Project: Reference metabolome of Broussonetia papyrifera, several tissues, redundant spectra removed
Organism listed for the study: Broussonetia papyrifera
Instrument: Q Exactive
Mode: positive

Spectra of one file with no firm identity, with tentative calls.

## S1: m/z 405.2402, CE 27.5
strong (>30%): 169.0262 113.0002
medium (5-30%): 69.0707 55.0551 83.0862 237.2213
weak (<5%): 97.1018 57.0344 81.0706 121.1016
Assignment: Tentative formulas, best first: C20H38O6P+ (71% of fragment height). Top candidate: [M+H]+ of C20H37O6P. Under C20H38O6P+: fragments: 237.2213 C16H29O+, 169.0262 C4H10O5P+, 113.0002 CH6O4P+, 97.1018 C7H13+, 83.0862 C6H11+, 81.0706 C6H9+, 69.0707 C5H9+, 57.0344 C3H5O+, 55.0551 C4H7+.

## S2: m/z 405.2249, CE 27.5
strong (>30%): 405.2248 [precursor]
medium (5-30%): 93.0705 [C7H9+] 81.0706 [C6H9+]
weak (<5%): 69.0707 [C5H9+] 67.0549 [C5H7+] 79.0549 [C6H7+] 95.0860 [C7H11+] 56.9656 119.0858 [C9H11+] 91.0548 [C7H7+]
Assignment: Tentative composition C21H34NaO6+. Estimated probability 0.57.

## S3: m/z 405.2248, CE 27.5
strong (>30%): 405.2248 [precursor]
weak (<5%): 67.0550 [C5H7+] 81.0705 [C6H9+] 269.1065 105.0704 [C8H9+] 91.0547 [C7H7+] 93.0705 [C7H9+] 313.2162 [C21H29O2+ (H5NaO4 lost)] 55.0550 [C4H7+] 95.0498 [C6H7O+]
Assignment: Tentative composition C21H34NaO6+. Estimated probability 0.80.

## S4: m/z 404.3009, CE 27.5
strong (>30%): 269.1749 81.0706 [C6H9+] 93.0704 [C7H9+] 67.0551 [C5H7+] 351.2531 [C21H35O4+ (2 H2O + NH3 lost)] 79.0550 [C6H7+] 107.0859 [C8H11+] 91.0549 [C7H7+]
medium (5-30%): 55.0551 [C4H7+] 95.0861 [C7H11+]
Assignment: C21H42NO6+; most likely C21H38O6 as [M+NH4]+. No structure assigned. Estimated probability 0.97.

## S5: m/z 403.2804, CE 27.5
strong (>30%): 84.0815 [C5H10N+] 403.2808 [precursor] 72.0816 [C4H10N+] 385.2701 [C20H37N2O5+ (H2O lost)]
medium (5-30%): 86.0971 [C5H12N+] 126.0916 [C7H12NO+] 325.2489 [C18H33N2O3+ (C2H6O3 lost)] 74.0609 [C3H8NO+] 70.0660 [C4H8N+] 127.0506 [C5H7N2O2+]
Assignment: C20H39N2O6+; most likely C20H38N2O6 as [M+H]+. No structure assigned. Estimated probability 0.86.
Candidates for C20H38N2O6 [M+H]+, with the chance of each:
0.44 Broussonetine I, CC(=O)N1CCCCC1C(O)C(O)CCCCCCC1NC(CO)C(O)C1O
0.15 CC(=O)N1C(CO)C(O)C(O)C1CCCCCCC(O)C(O)C1CCCCN1
0.03 CC(=O)OC(CCCCCCC1NC(CO)C(O)C1O)C(O)C1CCCCN1 (in silico)
0.38 not listed

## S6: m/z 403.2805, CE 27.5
strong (>30%): 403.2804 [precursor] 84.0815 [C5H10N+]
medium (5-30%): 367.2593 [C20H35N2O4+ (2 H2O lost)] 325.2485
weak (<5%): 385.2695 86.0970 [C5H12N+] 72.0816 [C4H10N+] 98.0970 [C6H12N+] 270.1695 56.0504 [C3H6N+]
Assignment: C20H39N2O6+; most likely C20H38N2O6 as [M+H]+. No structure assigned. Estimated probability 0.86.
Candidates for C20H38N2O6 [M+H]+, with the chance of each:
0.21 CC(=O)N1C(CO)C(O)C(O)C1CCCCCCC(O)C(O)C1CCCCN1
0.20 Broussonetine I, CC(=O)N1CCCCC1C(O)C(O)CCCCCCC1NC(CO)C(O)C1O
0.59 not listed

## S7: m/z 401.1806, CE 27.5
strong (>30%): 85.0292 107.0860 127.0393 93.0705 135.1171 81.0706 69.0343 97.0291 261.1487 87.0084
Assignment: Fragments with one fitting formula: 135.1171 C10H15+, 127.0393 C6H7O3+, 107.0860 C8H11+, 97.0291 C5H5O2+, 93.0705 C7H9+, 87.0084 C3H3O3+, 85.0292 C4H5O2+, 81.0706 C6H9+.

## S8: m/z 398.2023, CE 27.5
strong (>30%): 85.0291 [C4H5O2+] 73.0292 [C3H5O2+] 97.0290 [C5H5O2+] 145.0497 [C6H9O4+] 115.0394 [C5H7O3+] 69.0343 [C4H5O+] 57.0344 [C3H5O+] 163.0605 [C6H11O5+] 127.0393 [C6H7O3+] 147.0442 [C9H7O2+]
Assignment: [M+NH4]+ of C16H28O10; a weak lead is C=C(C)CCOC1OC(COC2OCC(O)C(O)C2O)C(O)C(O)C1O or something close to it. Likely class: Fatty Acyls. Estimated probability 0.52.

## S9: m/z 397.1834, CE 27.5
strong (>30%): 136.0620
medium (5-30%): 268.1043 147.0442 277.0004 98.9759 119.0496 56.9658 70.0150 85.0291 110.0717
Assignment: Fragments with one fitting formula: 136.0620 C5H6N5+, 110.0717 C5H8N3+, 85.0291 C4H5O2+.

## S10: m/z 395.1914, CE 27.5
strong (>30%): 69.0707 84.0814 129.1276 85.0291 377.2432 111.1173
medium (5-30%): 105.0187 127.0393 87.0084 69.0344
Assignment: Fragments with one fitting formula: 129.1276 C8H17O+, 127.0393 C6H7O3+, 111.1173 C8H15+, 105.0187 C3H5O4+, 87.0084 C3H3O3+, 85.0291 C4H5O2+, 84.0814 C5H10N+.

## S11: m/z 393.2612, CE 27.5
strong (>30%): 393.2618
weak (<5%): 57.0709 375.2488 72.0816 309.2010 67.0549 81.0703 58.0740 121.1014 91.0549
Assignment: Fragments with one fitting formula: 121.1014 C9H13+, 91.0549 C7H7+, 81.0703 C6H9+, 67.0549 C5H7+.

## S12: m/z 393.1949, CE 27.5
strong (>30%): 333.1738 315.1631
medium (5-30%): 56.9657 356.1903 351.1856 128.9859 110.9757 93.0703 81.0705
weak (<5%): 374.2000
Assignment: Mass differences fit C2H2O to 351.1856, C2H4O2 to 333.1738. Fragments with one fitting formula: 93.0703 C7H9+, 81.0705 C6H9+.

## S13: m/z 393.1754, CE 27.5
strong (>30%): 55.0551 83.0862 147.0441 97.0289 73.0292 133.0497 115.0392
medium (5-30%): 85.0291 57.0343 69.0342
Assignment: Fragments with one fitting formula: 133.0497 C5H9O4+, 115.0392 C5H7O3+, 97.0289 C5H5O2+, 85.0291 C4H5O2+, 83.0862 C6H11+, 69.0342 C4H5O+.

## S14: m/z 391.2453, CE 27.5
strong (>30%): 391.2455 [precursor]
medium (5-30%): 149.0235 [C8H5O3+]
weak (<5%): 57.0706 [C4H9+] 67.0552 [C5H7+] 93.0707 [C7H9+] 105.0705 [C8H9+] 71.0865 [C5H11+] 79.0548 [C6H7+] 167.0340 [C8H7O4+] 81.0704 [C6H9+]
Assignment: Tentative composition C21H36NaO5+. The call may need more than this one scan. Estimated probability 0.54.

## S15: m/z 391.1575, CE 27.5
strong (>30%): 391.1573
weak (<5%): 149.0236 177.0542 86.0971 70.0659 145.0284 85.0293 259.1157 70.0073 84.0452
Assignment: Mass differences fit C5H8O4 to 259.1157. Fragments with one fitting formula: 86.0971 C5H12N+, 70.0659 C4H8N+.

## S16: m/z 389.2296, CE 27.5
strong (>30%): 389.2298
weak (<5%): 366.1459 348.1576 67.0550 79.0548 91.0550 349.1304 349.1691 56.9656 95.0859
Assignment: Fragments with one fitting formula: 95.0859 C7H11+, 91.0550 C7H7+, 79.0548 C6H7+.

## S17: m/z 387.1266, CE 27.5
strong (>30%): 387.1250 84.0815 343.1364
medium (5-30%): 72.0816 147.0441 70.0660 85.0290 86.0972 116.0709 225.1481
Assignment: Fragments with one fitting formula: 116.0709 C5H10NO2+, 86.0972 C5H12N+, 85.0290 C4H5O2+, 84.0815 C5H10N+.

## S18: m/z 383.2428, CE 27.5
strong (>30%): 291.1953 365.2326 [C21H33O5+ (H2O lost)] 67.0550 [C5H7+] 81.0706 [C6H9+] 55.0551 [C4H7+]
medium (5-30%): 79.0549 [C6H7+] 93.0704 [C7H9+] 69.0707 [C5H9+] 91.0548 [C7H7+] 97.1017 [C7H13+]
Assignment: Composition C21H35O6+; not identified further. Estimated probability 1.00.

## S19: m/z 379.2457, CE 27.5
strong (>30%): 379.2457 [precursor]
weak (<5%): 69.9707 205.0835 [C10H14NaO3+] 277.1416 [C14H22NaO4+] 69.9668 209.1156 [C10H18NaO3+] 309.1677 [C15H26NaO5+ (C5H10 lost)] 69.0705 [C5H9+] 317.0016 349.1668
Assignment: Tentative composition C20H36NaO5+. Estimated probability 0.68.

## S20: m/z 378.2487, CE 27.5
strong (>30%): 378.2488 [precursor] 360.2382 [C18H34NO6+ (H2O lost)]
medium (5-30%): 60.0453 [C2H6NO+] 342.2273 132.0657 [C5H10NO3+] 97.0652 [C6H9O+] 258.1858 [C17H24NO+] 324.2168 276.1964 [C17H26NO2+] 288.1962 [C18H26NO2+ (H10O5 lost)]
Assignment: [M+H]+ of C18H35NO7; a weak lead is O=C(CCCO)CCCCC(O)CCCC(O)C1NC(CO)C(O)C1O or something close to it. Likely class: Pyrrolidines. Estimated probability 0.51.

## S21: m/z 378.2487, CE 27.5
strong (>30%): 378.2485 [precursor] 360.2379 342.2274 60.0453 [C2H6NO+]
medium (5-30%): 132.0658 [C5H10NO3+] 97.0654 [C6H9O+] 324.2173 [C18H30NO4+ (3 H2O lost)] 79.0550 [C6H7+] 67.0550 [C5H7+] 71.0500 [C4H7O+]
Assignment: Composition C18H36NO7+; not identified further. Likely class: Pyrrolidines. Estimated probability 1.00.

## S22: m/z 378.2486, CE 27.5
strong (>30%): 378.2487 [precursor] 360.2382 [C18H34NO6+ (H2O lost)] 342.2275 [C18H32NO5+ (2 H2O lost)] 60.0453 [C2H6NO+]
medium (5-30%): 97.0654 [C6H9O+] 132.0657 [C5H10NO3+] 71.0499 [C4H7O+] 324.2166 79.0550 [C6H7+] 306.2065 [C18H28NO3+ (H8O4 lost)]
Assignment: [M+H]+ of C18H35NO7; a weak lead is O=C(CCCO)CCCCC(O)CCCC(O)C1NC(CO)C(O)C1O or something close to it. Likely class: Pyrrolidines. Estimated probability 0.52.

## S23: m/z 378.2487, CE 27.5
strong (>30%): 378.2488 [precursor] 360.2381 [C18H34NO6+ (H2O lost)] 342.2276 [C18H32NO5+ (2 H2O lost)] 60.0453 [C2H6NO+]
medium (5-30%): 97.0653 [C6H9O+] 132.0657 [C5H10NO3+] 324.2166 71.0500 [C4H7O+] 67.0551 [C5H7+] 79.0549 [C6H7+]
Assignment: [M+H]+ of C18H35NO7; a weak lead is O=C(CCCO)CCCCC(O)CCCC(O)C1NC(CO)C(O)C1O or something close to it. Likely class: Pyrrolidines. Estimated probability 0.52.

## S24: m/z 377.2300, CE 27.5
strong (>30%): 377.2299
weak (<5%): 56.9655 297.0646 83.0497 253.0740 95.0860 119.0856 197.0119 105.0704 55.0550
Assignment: C20H34NaO5+; most likely C20H34O5 as [M+Na]+. No structure assigned.

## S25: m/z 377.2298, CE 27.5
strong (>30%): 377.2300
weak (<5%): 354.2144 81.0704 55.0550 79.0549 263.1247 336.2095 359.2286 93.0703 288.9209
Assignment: C20H34NaO5+; most likely C20H34O5 as [M+Na]+. No structure assigned.

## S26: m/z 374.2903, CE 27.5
strong (>30%): 67.0551 [C5H7+] 71.0500 [C4H7O+] 107.0860 [C8H11+] 81.0706 [C6H9+] 79.0550 [C6H7+] 93.0705 [C7H9+] 109.1017 [C8H13+] 69.0708 [C5H9+] 173.1176 [C9H17O3+] 187.1328 [C10H19O3+]
Assignment: C20H40NO5+; most likely C20H36O5 as [M+NH4]+. No structure assigned. Estimated probability 0.85.

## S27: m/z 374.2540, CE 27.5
strong (>30%): 374.2541 [precursor]
medium (5-30%): 356.2434 [C19H34NO5+ (H2O lost)] 146.0813 [C6H12NO3+] 60.0453 [C2H6NO+] 144.0657 [C6H10NO3+] 74.0609 [C3H8NO+] 132.0658 [C5H10NO3+] 290.2116 [C18H28NO2+ (CH8O4 lost)]
weak (<5%): 80.0503 [C5H6N+] 67.0551 [C5H7+]
Assignment: C19H36NO6+; most likely C19H35NO6 as [M+H]+. No structure assigned. Estimated probability 0.85.

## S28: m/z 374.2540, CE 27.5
strong (>30%): 351.2021 67.0551 [C5H7+] 81.0706 [C6H9+] 333.1913 71.0500 [C4H7O+] 79.0549 [C6H7+] 93.0705 [C7H9+]
medium (5-30%): 69.0707 [C5H9+] 107.0860 [C8H11+] 241.0921
Assignment: C19H36NO6+; most likely C19H32O6 as [M+NH4]+. No structure assigned. Estimated probability 0.91.

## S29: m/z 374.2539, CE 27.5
strong (>30%): 173.1177 [C9H17O3+] 67.0550 [C5H7+] 109.1016 [C8H13+] 125.0963 [C8H13O+] 97.1019 [C7H13+] 312.3257 55.0551 [C4H7+] 137.0599 [C8H9O2+] 81.0706 [C6H9+] 138.0631
Assignment: Tentative composition C19H36NO6+. Estimated probability 0.63.

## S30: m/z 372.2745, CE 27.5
strong (>30%): 137.0961 [C9H13O+] 133.1012 [C10H13+] 67.0551 [C5H7+] 109.1016 [C8H13+] 179.1067 [C11H15O2+] 95.0860 [C7H11+] 91.0548 [C7H7+] 201.1486 [C11H21O3+] 119.0858 [C9H11+] 71.0499 [C4H7O+]
Assignment: C20H38NO5+; most likely C20H34O5 as [M+NH4]+. No structure assigned. Estimated probability 0.85.

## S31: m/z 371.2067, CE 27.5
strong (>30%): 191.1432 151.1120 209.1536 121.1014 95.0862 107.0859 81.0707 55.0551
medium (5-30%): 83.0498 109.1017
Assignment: Mass differences fit C6H10O5 to 209.1536, C6H12O6 to 191.1432. Fragments with one fitting formula: 151.1120 C10H15O+, 121.1014 C9H13+, 109.1017 C8H13+, 107.0859 C8H11+, 95.0862 C7H11+, 83.0498 C5H7O+.

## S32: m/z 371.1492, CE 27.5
strong (>30%): 137.0598 [C8H9O2+] 217.0860 [C13H13O3+] 353.1383 [C21H21O5+ (H2O lost)] 300.0991 285.0758 [C16H13O5+ (C5H10O lost)] 167.0707 [C9H11O3+] 321.1121 [C20H17O4+ (CH6O2 lost)] 371.1488 [precursor]
medium (5-30%): 187.0754 [C12H11O2+] 309.1113
Assignment: [M+H-H2O]+ of C21H24O7; best candidate, uncertain: Medioresil, COc1cc(C2OCC3C(c4cc(OC)c(O)c(OC)c4)OCC23)ccc1O. Estimated probability 0.53.
Candidates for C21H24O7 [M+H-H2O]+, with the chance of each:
0.53 Medioresil, COc1cc(C2OCC3C(c4cc(OC)c(O)c(OC)c4)OCC23)ccc1O
0.47 not listed

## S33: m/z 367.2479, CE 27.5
strong (>30%): 293.2112 [C18H29O3+ (C3H6O2 lost)] 367.2483 [precursor] 71.0863 [C5H11+]
medium (5-30%): 99.0810 [C6H11O+] 55.0552 [C4H7+] 67.0551 [C5H7+] 69.0707 [C5H9+] 81.0706 [C6H9+] 79.0550 [C6H7+] 275.2008 [C18H27O2+ (C3H8O3 lost)]
Assignment: Tentative composition C21H35O5+. Estimated probability 0.85.

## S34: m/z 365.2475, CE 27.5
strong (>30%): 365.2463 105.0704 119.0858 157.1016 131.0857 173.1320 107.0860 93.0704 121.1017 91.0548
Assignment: Tentative formulas, best first: C25H33O2+ (85% of fragment height). Under C25H33O2+: fragment formulas: 173.1320 C13H17+, 157.1016 C12H13+, 131.0857 C10H11+, 121.1017 C9H13+, 119.0858 C9H11+, 107.0860 C8H11+, 105.0704 C8H9+, 93.0704 C7H9+, 91.0548 C7H7+.
